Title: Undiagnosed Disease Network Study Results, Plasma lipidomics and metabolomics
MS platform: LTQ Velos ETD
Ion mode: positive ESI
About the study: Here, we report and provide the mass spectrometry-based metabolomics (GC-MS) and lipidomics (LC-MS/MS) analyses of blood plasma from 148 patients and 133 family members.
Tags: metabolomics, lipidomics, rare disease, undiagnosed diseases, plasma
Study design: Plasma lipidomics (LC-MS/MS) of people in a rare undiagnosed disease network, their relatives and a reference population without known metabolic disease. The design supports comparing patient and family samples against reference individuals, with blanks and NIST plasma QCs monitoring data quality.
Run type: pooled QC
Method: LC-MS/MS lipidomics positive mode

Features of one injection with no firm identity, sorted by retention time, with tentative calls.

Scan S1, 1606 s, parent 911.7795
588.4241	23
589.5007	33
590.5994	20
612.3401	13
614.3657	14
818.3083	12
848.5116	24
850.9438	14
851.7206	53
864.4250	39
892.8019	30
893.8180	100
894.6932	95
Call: Ion formula C57H103N2O6+; adduct and structure open. Another ion of the same compound would help confirm this.

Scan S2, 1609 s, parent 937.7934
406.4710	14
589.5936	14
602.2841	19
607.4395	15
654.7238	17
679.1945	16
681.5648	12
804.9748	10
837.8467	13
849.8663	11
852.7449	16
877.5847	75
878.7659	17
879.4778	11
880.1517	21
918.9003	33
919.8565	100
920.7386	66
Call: Ion formula probably C59H105N2O6+. Another ion of the same compound would help confirm this.

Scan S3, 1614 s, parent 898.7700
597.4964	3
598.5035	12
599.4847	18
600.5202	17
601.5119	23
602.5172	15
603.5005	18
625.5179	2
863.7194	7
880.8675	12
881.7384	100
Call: Ion formula probably C57H102NO6+. The selected precursor is its M+2 isotope peak.

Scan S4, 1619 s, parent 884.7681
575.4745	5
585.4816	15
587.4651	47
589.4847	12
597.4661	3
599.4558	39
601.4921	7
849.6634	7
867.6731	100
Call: Ion formula probably C56H102NO6+. Some main peaks are unassigned, so the spectrum may be mixed.

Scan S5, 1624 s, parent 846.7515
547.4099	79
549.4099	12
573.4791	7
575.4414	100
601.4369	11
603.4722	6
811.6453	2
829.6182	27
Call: Ion formula probably C53H100NO6+. A better scan would help confirm this. Some main peaks are unassigned, so the spectrum may be mixed.

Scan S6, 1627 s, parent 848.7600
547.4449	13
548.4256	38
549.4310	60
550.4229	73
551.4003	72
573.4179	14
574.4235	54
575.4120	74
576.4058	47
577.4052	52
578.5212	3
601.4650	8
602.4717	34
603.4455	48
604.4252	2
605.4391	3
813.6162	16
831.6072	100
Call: Ion formula probably C53H100NO6+. The selected precursor is its M+2 isotope peak.

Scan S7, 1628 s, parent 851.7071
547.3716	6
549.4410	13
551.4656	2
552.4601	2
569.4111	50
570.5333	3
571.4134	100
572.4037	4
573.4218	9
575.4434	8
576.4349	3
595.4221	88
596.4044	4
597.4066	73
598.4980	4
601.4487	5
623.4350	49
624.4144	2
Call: Ion formula C53H96NaO6+; adduct and structure open. A better scan would help confirm this. Some main peaks are unassigned, so the spectrum may be mixed.

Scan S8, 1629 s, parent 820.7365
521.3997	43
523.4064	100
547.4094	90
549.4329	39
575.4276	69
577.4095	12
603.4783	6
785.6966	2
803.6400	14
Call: Ion formula C51H98NO6+; adduct and structure open. A better scan would help confirm this. Some main peaks are unassigned, so the spectrum may be mixed.

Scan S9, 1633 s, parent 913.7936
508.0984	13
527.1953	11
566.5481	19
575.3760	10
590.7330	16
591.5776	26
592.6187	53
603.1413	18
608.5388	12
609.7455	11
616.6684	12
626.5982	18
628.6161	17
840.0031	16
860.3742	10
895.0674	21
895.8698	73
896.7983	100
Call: Ion formula probably C57H105N2O6+. Another ion of the same compound would help confirm this.

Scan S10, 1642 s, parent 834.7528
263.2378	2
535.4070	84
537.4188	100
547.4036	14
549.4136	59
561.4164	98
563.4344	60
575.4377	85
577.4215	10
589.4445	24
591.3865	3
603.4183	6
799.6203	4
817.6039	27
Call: Ion formula C52H100NO6+; adduct and structure open. A better scan would help confirm this. Some main peaks are unassigned, so the spectrum may be mixed.

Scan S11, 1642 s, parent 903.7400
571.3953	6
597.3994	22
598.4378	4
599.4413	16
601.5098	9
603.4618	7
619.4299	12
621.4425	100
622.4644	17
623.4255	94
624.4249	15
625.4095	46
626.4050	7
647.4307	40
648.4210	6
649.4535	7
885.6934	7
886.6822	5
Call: Ion formula C57H100NaO6+; adduct and structure open. A better scan would help confirm this.

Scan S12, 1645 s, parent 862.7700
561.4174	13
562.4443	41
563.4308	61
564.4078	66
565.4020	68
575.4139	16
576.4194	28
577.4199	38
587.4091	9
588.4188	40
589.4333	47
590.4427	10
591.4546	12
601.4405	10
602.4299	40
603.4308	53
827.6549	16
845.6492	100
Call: Ion formula probably C54H102NO6+. The selected precursor is its M+2 isotope peak.

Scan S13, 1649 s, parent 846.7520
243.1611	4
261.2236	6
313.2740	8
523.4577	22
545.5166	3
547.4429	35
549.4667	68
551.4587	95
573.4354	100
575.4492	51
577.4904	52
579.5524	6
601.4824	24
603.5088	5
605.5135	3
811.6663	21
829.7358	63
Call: Ion formula probably C53H100NO6+. Some main peaks are unassigned, so the spectrum may be mixed.

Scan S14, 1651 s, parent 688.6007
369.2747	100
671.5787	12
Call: Ion formula probably C47H78NO2+. A better scan would help confirm this. Some main peaks are unassigned, so the spectrum may be mixed.

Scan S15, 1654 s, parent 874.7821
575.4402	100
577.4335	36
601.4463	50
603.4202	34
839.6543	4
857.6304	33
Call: Ion formula probably C55H104NO6+. A better scan would help confirm this. Some main peaks are unassigned, so the spectrum may be mixed.

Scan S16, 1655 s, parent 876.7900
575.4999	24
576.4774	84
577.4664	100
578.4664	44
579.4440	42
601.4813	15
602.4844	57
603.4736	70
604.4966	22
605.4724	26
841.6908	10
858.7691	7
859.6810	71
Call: Ion formula probably C55H104NO6+. The selected precursor is its M+2 isotope peak.

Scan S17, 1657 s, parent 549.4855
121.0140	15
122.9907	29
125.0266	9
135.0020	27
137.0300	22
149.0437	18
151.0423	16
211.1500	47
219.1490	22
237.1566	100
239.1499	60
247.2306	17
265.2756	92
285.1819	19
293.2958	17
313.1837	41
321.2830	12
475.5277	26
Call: Ion formula C35H65O4+; adduct and structure open. A better scan would help confirm this. Some main peaks are unassigned, so the spectrum may be mixed.

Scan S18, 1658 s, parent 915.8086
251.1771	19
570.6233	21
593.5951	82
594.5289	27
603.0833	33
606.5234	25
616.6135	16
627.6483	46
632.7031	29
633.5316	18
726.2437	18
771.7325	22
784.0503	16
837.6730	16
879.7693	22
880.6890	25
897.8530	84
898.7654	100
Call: Ion formula C57H107N2O6+; adduct and structure open. Another ion of the same compound would help confirm this.

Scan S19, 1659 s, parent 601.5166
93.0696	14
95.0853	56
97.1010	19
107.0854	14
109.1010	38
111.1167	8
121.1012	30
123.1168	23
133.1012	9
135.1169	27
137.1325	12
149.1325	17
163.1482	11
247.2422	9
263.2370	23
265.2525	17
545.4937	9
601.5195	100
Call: Ion formula probably C39H69O4+. Estimated probability 0.85.
Peak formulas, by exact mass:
93.0696 C7H9+
95.0853 C7H11+
97.1010 C7H13+
107.0854 C8H11+
109.1010 C8H13+
111.1167 C8H15+
121.1012 C9H13+
123.1168 C9H15+
133.1012 C10H13+
135.1169 C10H15+
137.1325 C10H17+
149.1325 C11H17+
163.1482 C12H19+
247.2422 C18H31+
263.2370 C18H31O+
265.2525 C18H33O+
545.4937 C36H65O3+ (loss of C3H4O)
601.5195 C39H69O4+ precursor

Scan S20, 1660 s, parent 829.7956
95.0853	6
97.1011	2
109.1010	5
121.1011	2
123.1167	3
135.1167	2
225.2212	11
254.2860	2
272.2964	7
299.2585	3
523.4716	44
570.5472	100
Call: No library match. No formula scored well. Small ions: 109.1010 C8H13+, 95.0853 C7H11+.

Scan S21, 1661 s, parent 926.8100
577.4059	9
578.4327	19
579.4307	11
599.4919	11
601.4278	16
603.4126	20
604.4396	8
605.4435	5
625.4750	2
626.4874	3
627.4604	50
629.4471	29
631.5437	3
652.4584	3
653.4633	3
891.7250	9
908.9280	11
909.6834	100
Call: Ion formula probably C59H106NO6+. The selected precursor is its M+2 isotope peak.

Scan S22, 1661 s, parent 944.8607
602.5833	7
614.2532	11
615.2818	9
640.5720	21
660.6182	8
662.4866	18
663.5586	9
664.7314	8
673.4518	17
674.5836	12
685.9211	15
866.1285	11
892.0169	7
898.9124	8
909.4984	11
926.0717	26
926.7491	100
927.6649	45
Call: Ion formula probably C60H114NO6+. Some main peaks are unassigned, so the spectrum may be mixed.

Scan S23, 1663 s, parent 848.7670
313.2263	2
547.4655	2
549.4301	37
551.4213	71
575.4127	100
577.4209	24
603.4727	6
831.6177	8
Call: Ion formula C53H102NO6+; adduct and structure open. A better scan would help confirm this. Some main peaks are unassigned, so the spectrum may be mixed.

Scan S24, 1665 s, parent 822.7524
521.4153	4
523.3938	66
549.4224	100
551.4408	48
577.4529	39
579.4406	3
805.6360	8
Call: Ion formula C51H100NO6+; adduct and structure open. A better scan would help confirm this. Some main peaks are unassigned, so the spectrum may be mixed.

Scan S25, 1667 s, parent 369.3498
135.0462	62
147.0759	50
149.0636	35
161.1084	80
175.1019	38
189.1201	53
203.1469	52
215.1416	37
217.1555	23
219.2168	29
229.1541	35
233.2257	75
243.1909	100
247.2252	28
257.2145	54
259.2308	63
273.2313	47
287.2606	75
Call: Ion formula probably C27H45+. A better scan would help confirm this. Some main peaks are unassigned, so the spectrum may be mixed.
